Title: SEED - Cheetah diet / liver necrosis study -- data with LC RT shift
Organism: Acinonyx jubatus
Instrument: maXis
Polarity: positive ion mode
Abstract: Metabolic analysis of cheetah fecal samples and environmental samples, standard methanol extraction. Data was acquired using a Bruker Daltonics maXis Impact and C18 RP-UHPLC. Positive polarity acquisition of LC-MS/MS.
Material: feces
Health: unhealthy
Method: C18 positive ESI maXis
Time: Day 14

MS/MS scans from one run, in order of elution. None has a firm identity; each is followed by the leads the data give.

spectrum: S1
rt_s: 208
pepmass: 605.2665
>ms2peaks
588.2439;107[C26H34N7O9+ loss of NH3] 571.2094;98 377.1731;131 360.1581;117
344.1329;168[C11H18N7O6+] 343.1326;745 326.1095;303[C12H16N5O6+] 315.1399;117
309.0822;186 301.1190;144[C16H17N2O4+] 264.1419;222 263.1379;954[C10H15N8O+]
230.0936;100 229.0924;1000[C7H17O8+] 217.0786;93 215.1394;131[C10H19N2O3+]
213.1235;117[C10H17N2O3+] 212.1033;94[C9H14N3O3+] 212.0652;761 211.0798;103
201.0956;124 195.0396;297 187.1052;144 184.0720;175[C7H10N3O3+]
167.0793;102 129.1035;134[C6H13N2O+] 87.0553;97[C3H7N2O+] 86.0964;169[C5H12N+]
ID: Likely formula C26H36N8O9 ([M+H]+, ion C26H37N8O9+). Likely class: Polypeptides. Confidence 0.89.
Chance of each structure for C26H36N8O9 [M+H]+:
NC(=O)CC(N)C(=O)NC(CC(N)=O)C(=O)NC(CC(N)=O)C(=O)N1CCCC1C(=O)NC(Cc1ccccc1)C(=O)O (in silico): 0.23
none of these: 0.77

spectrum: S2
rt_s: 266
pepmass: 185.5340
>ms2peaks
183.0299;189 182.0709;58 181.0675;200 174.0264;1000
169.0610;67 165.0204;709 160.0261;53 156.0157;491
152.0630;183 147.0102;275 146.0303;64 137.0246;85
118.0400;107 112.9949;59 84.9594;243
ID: Unknown.

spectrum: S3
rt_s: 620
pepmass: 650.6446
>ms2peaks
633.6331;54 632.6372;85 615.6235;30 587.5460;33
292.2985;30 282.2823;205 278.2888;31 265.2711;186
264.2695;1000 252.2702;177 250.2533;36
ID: Ranked ion formulas (unconfirmed): C42H84NO3+ (score 0.90, explains 38%). If right, neutral C42H83NO3, [M+H]+. If C42H84NO3+: peaks explained: 632.6372 C42H82NO2+, 264.2695 C18H34N+, 252.2702 C17H34N+. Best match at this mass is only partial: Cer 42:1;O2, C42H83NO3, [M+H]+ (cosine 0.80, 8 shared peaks).

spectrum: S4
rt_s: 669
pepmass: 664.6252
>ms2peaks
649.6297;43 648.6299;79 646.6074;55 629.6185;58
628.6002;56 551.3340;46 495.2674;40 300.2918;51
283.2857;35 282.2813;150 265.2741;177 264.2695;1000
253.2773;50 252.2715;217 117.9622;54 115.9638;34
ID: Ranked ion formulas (unconfirmed): C42H82NO4+ (score 0.21, explains 31%).
